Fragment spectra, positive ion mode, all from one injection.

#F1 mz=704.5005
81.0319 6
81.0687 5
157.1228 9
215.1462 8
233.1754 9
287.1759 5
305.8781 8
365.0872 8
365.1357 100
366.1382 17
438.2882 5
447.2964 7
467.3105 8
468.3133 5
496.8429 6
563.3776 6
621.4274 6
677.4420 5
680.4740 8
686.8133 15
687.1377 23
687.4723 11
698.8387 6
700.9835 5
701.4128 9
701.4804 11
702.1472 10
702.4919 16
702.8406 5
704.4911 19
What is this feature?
Losses from the precursor: NH3 to 687.4723. Small ions: 157.1228 C9H17O2+. Formula: undetermined. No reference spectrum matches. Elutes at 623 s.

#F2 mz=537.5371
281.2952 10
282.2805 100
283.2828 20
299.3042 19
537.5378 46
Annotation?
[M+H]+ of C34H68N2O2; a weak lead is N-[2-(hexadecanoylamino)ethyl]hexadecanamide, CCCCCCCCCCCCCCCC(=O)NCCNC(=O)CCCCCCCCCCCCCCC or something close to it. A better scan would help confirm this. Confidence 0.69. Elutes at 625 s.
Possible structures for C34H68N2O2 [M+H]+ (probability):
N-[2-(hexadecanoylamino)ethyl]hexadecanamide, CCCCCCCCCCCCCCCC(=O)NCCNC(=O)CCCCCCCCCCCCCCC: 0.69
not listed: 0.31
Peaks:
537.5378 precursor
282.2805 C18H36NO+
281.2952 C18H37N2+

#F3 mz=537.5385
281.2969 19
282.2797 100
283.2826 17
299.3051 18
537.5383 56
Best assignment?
[M+H]+ of C34H68N2O2; a weak lead is N-[2-(hexadecanoylamino)ethyl]hexadecanamide, CCCCCCCCCCCCCCCC(=O)NCCNC(=O)CCCCCCCCCCCCCCC or something close to it. Confidence 0.68. Elutes at 626 s.
Possible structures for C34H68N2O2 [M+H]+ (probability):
N-[2-(hexadecanoylamino)ethyl]hexadecanamide, CCCCCCCCCCCCCCCC(=O)NCCNC(=O)CCCCCCCCCCCCCCC: 0.68
not listed: 0.32
Peaks:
537.5383 precursor
299.3051 C18H39N2O+
282.2797 C18H36NO+

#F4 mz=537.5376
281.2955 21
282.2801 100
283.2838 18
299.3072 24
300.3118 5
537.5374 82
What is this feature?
[M+H]+ of C34H68N2O2; a weak lead is N-[2-(hexadecanoylamino)ethyl]hexadecanamide, CCCCCCCCCCCCCCCC(=O)NCCNC(=O)CCCCCCCCCCCCCCC or something close to it. Confidence 0.68. Elutes at 628 s.
Possible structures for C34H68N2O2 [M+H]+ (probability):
N-[2-(hexadecanoylamino)ethyl]hexadecanamide, CCCCCCCCCCCCCCCC(=O)NCCNC(=O)CCCCCCCCCCCCCCC: 0.68
not listed: 0.32
Peaks:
537.5374 precursor
299.3072 C18H39N2O+
282.2801 C18H36NO+
281.2955 C18H37N2+

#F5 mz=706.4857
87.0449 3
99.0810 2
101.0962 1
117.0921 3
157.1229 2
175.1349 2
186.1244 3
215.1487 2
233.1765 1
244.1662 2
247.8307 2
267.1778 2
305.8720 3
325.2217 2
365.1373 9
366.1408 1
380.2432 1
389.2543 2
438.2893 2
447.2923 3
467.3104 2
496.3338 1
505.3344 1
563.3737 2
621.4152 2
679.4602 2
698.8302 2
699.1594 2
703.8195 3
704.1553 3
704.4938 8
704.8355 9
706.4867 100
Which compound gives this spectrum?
Small ions: 157.1229 C9H17O2+, 101.0962 C6H13O+, 99.0810 C6H11O+. Formula: undetermined. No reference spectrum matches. Elutes at 629 s.

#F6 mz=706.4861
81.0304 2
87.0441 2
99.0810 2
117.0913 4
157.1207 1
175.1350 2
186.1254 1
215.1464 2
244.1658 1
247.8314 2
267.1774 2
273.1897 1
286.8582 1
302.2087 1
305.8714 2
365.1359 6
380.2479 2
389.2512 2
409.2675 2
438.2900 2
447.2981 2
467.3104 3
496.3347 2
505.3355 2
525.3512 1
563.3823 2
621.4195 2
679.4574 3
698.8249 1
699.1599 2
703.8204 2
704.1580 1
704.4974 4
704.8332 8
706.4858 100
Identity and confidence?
Small ions: 117.0913 C6H13O2+, 99.0810 C6H11O+, 87.0441 C4H7O2+. Formula: undetermined. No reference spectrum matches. Elutes at 630 s.

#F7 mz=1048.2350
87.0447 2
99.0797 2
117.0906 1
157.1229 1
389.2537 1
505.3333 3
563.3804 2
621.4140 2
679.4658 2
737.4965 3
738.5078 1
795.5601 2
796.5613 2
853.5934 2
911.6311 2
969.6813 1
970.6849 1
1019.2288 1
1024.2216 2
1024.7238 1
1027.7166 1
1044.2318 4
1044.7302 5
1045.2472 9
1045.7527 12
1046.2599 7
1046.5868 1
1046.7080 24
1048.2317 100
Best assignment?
Small ions: 157.1229 C9H17O2+, 87.0447 C4H7O2+. Formula: undetermined. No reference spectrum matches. Elutes at 630 s.

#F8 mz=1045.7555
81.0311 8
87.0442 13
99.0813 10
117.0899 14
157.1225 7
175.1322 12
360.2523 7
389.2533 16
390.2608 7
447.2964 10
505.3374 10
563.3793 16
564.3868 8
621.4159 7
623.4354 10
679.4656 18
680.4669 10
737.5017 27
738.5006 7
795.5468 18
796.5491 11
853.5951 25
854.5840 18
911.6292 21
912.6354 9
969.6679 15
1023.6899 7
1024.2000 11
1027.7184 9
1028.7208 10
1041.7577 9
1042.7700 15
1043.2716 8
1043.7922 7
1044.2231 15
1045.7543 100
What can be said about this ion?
Small ions: 157.1225 C9H17O2+, 87.0442 C4H7O2+. Formula: undetermined. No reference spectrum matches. Elutes at 632 s.

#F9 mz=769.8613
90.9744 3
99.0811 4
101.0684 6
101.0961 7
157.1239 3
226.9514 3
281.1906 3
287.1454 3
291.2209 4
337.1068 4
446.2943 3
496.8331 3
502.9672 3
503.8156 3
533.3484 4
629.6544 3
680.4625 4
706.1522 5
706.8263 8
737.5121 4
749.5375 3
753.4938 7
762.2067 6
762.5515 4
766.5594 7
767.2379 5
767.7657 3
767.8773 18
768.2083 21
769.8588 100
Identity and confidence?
Small ions: 101.0961 C6H13O+, 99.0811 C6H11O+. Formula: undetermined. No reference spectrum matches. Elutes at 633 s.

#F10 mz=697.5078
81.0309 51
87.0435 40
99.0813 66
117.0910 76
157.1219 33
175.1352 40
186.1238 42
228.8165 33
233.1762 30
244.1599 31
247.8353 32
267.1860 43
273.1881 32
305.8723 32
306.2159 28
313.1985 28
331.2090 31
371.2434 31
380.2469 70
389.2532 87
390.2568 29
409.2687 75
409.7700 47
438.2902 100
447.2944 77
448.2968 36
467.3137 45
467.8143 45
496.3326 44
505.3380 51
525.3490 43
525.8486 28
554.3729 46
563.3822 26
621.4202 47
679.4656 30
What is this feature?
Small ions: 117.0910 C6H13O2+, 87.0435 C4H7O2+. Formula: undetermined. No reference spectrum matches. Elutes at 633 s.

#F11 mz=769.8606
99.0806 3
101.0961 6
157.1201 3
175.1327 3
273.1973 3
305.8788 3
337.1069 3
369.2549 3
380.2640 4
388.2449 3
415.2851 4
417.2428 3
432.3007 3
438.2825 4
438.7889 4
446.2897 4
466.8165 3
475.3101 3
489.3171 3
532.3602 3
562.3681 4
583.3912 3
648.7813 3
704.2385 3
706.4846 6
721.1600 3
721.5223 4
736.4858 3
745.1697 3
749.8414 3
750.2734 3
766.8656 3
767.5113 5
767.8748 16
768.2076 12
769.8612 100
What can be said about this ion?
Small ions: 101.0961 C6H13O+, 99.0806 C6H11O+. Formula: undetermined. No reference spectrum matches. Elutes at 634 s.

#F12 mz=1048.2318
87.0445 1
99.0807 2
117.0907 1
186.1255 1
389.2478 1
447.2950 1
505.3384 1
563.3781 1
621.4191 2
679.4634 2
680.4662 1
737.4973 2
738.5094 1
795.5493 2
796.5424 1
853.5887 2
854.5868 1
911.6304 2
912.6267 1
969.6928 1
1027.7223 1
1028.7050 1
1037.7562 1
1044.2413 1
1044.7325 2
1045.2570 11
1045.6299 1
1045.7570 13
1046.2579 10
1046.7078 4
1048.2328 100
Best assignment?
Small ions: 99.0807 C6H11O+, 87.0445 C4H7O2+. Formula: undetermined. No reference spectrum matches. Elutes at 635 s.

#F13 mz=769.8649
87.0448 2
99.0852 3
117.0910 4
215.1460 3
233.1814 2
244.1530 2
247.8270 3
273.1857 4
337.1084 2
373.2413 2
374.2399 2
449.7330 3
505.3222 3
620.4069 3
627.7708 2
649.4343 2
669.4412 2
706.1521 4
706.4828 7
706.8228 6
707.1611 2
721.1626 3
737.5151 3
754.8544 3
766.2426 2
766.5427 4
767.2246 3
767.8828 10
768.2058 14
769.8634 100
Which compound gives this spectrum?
Small ions: 117.0910 C6H13O2+, 87.0448 C4H7O2+. Formula: undetermined. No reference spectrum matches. Elutes at 635 s.

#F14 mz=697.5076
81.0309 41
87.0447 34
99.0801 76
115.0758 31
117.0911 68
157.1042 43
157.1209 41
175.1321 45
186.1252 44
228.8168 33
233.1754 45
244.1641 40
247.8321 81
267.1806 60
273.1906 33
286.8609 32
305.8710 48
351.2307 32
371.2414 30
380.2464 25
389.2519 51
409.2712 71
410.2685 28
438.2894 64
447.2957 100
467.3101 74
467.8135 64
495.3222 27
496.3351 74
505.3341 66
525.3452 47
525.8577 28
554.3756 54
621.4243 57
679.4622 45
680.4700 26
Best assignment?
Small ions: 117.0911 C6H13O2+, 115.0758 C6H11O2+, 87.0447 C4H7O2+. Formula: undetermined. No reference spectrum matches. Elutes at 636 s.

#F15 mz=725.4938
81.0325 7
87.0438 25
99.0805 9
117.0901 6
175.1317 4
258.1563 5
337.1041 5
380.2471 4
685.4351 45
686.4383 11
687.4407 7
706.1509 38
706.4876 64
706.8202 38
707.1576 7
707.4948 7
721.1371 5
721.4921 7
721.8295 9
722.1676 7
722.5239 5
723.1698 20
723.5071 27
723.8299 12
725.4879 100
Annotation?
Small ions: 99.0805 C6H11O+, 87.0438 C4H7O2+. Formula: undetermined. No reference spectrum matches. Elutes at 639 s.

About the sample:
Species: Homo sapiens
Acquired on: maXis
Run details: material: feces
Title: Danone fermentation study
MassIVE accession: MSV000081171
